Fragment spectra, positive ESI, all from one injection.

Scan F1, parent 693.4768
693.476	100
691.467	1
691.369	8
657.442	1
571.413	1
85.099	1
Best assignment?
Ion formula probably C34H70NaO12+. Another ion of the same compound would help confirm this. Retention 6.3 min.

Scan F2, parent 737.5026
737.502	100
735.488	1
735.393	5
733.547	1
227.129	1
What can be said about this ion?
Ion formula probably C36H74NaO13+. Another ion of the same compound would help confirm this. Retention 6.3 min.

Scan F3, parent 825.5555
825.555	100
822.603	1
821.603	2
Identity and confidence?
Ion formula probably C40H82NaO15+. Another ion of the same compound would help confirm this. Retention 6.3 min.

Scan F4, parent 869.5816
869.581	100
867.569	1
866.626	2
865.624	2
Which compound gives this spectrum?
Ion formula probably C42H86NaO16+. Another ion of the same compound would help confirm this. Retention 6.3 min.

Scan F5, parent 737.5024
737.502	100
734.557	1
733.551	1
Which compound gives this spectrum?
Ion formula probably C36H74NaO13+. This scan alone may not settle the call. Retention 6.4 min.

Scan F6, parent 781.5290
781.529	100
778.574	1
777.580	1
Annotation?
Ion formula probably C38H78NaO14+. Another ion of the same compound would help confirm this. Retention 6.4 min.

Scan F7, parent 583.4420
583.442	100	precursor
501.375	8	C28H53O7+ loss of C2H10O3
415.255	25	C18H39O10+
327.200	7	C14H31O8+
309.193	7
302.276	7
301.274	23	C18H37O3+
265.164	10	C12H25O6+
258.251	8
257.247	37	C16H33O2+
221.138	26	C10H21O5+
213.220	11	C14H29O+
177.112	53	C8H17O4+
169.195	10	C12H25+
133.085	91	C6H13O3+
117.090	11	C6H13O2+
89.059	72	C4H9O2+
85.100	13	C6H13+
Best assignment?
Tentatively Polidocanol, CCCCCCCCCCCCOCCOCCOCCOCCOCCOCCOCCOCCOCCO or a related isomer (C30H62O10, [M+H]+). Class: Organooxygen compounds. Retention 6.4 min.
Ranked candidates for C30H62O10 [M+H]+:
  Polidocanol, CCCCCCCCCCCCOCCOCCOCCOCCOCCOCCOCCOCCOCCO: 0.58
  something else: 0.42

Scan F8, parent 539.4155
539.417	100	precursor
495.389	6	C26H55O8+ loss of C2H4O
372.233	6
371.227	29	C16H35O9+
327.201	6	C14H31O8+
301.275	20
283.175	7	C12H27O7+
265.165	6	C12H25O6+
257.247	34	C16H33O2+
221.139	18	C10H21O5+
213.222	15	C14H29O+
177.112	59	C8H17O4+
169.196	11
133.086	93	C6H13O3+
117.090	10	C6H13O2+
99.117	7	C7H15+
89.059	93	C4H9O2+
85.100	17	C6H13+
What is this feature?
Tentatively Octaethylene glycol monododecyl ether, CCCCCCCCCCCCOCCOCCOCCOCCOCCOCCOCCOCCO or a related isomer (C28H58O9, [M+H]+). Retention 6.4 min.
Ranked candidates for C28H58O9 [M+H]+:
  Octaethylene glycol monododecyl ether, CCCCCCCCCCCCOCCOCCOCCOCCOCCOCCOCCOCCO: 0.51
  something else: 0.49

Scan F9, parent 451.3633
451.363	86	precursor
407.338	8
301.274	8	C18H37O3+
284.177	6
283.175	44	C12H27O7+
257.248	25
239.149	9	C10H23O6+
221.140	8
213.223	10
195.122	9	C8H19O5+
177.112	51
169.194	12	C12H25+
133.085	85
113.132	8	C8H17+
99.116	9
90.063	6
89.059	100
85.101	19	C6H13+
Annotation?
Tentatively Hexaethylene glycol monododecyl ether, CCCCCCCCCCCCOCCOCCOCCOCCOCCOCCO or a related isomer (C24H50O7, [M+H]+). Retention 6.4 min.
Ranked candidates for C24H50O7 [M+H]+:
  Hexaethylene glycol monododecyl ether, CCCCCCCCCCCCOCCOCCOCCOCCOCCOCCO: 0.55
  something else: 0.45

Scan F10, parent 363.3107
363.310	100	precursor
257.246	5	C16H33O2+
213.224	3
196.127	5
195.123	81	C8H19O5+
178.114	2
177.111	21
169.194	5	C12H25+
151.097	10	C6H15O4+
134.090	4
133.086	55
117.092	2
113.133	6	C8H17+
107.070	9	C4H11O3+
99.116	6	C7H15+
90.062	4
89.059	83
85.101	12	C6H13+
What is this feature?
Tentatively 3,6,9,12-Tetraoxatetracosan-1-ol, CCCCCCCCCCCCOCCOCCOCCOCCO or a related isomer (C20H42O5, [M+H]+). Retention 6.5 min.
Ranked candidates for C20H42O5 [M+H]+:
  3,6,9,12-Tetraoxatetracosan-1-ol, CCCCCCCCCCCCOCCOCCOCCOCCO: 0.41
  something else: 0.59

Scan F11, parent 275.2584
275.258	7	precursor
273.092	5
238.219	6
217.156	7
215.108	6
207.066	7
203.028	10
141.164	7	C10H21+
136.990	6
108.960	5
107.069	100	C4H11O3+
99.119	18
96.087	5
90.062	7
89.059	95
86.063	8
85.102	8
81.067	6
Which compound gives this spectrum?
Ion formula probably C16H35O3+. This scan alone may not settle the call. Retention 6.5 min.
Ranked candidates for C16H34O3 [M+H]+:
  2-(2-dodecoxyethoxy)ethanol, CCCCCCCCCCCCOCCOCCO: 0.21
  something else: 0.79

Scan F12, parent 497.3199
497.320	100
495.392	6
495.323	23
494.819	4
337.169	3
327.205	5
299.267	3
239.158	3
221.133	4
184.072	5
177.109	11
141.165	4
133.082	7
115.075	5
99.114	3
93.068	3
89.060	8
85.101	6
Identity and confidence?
Low-mass fragments fit 115.075 C6H11O2+, 89.060 C4H9O2+, 85.101 C6H13+. Commonly read as 89.060 (polyethylene glycol unit), though other structures fit. Retention 6.5 min.

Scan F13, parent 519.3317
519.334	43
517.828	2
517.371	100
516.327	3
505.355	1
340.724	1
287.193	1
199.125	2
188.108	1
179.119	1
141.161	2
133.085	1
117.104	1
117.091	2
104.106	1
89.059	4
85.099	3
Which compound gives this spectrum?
Ion formula probably C28H48NaO7+. Another ion of the same compound would help confirm this. Much of the strong signal is not assigned to this ion. Retention 6.5 min.

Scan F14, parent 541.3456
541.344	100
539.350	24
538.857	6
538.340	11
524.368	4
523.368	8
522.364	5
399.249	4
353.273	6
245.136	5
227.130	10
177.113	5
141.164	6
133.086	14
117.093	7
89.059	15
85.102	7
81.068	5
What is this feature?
Low-mass fragments fit 141.164 C10H21+, 133.086 C6H13O3+. Commonly read as 133.086 (polyethylene glycol unit), though other structures fit. Retention 6.5 min.

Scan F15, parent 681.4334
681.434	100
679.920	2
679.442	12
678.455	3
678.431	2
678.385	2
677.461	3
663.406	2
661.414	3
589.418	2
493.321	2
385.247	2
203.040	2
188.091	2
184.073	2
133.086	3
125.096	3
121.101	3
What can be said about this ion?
Low-mass fragments fit 133.086 C6H13O3+, 125.096 C8H13O+, 121.101 C9H13+. Commonly read as 133.086 (polyethylene glycol unit), though other structures fit. Retention 6.5 min.
